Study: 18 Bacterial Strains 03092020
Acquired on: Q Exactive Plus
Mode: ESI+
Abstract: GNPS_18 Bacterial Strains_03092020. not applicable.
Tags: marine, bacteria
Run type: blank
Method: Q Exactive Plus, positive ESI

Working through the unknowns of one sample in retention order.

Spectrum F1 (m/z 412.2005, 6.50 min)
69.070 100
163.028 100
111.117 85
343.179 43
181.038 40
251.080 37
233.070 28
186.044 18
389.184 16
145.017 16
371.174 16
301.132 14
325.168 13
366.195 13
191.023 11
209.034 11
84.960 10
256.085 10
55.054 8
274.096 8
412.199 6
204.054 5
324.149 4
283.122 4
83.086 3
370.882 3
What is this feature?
Mass differences fit CH2O2 to 366.195. Fragments with one fitting formula: 111.117 C8H15+, 69.070 C5H9+, 55.054 C4H7+. No confident formula. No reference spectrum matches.

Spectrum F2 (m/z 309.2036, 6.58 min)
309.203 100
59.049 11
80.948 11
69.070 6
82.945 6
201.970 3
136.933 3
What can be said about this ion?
Tentative composition C16H30NaO4+.

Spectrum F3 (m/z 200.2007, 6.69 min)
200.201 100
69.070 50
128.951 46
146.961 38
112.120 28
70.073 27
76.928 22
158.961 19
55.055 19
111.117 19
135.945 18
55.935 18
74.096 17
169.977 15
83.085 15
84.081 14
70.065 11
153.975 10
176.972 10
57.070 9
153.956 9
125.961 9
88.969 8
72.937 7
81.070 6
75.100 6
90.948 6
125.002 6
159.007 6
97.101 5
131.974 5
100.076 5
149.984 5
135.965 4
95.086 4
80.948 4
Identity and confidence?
Tentative composition C12H26NO+. This spectrum alone may not be enough to confirm it.
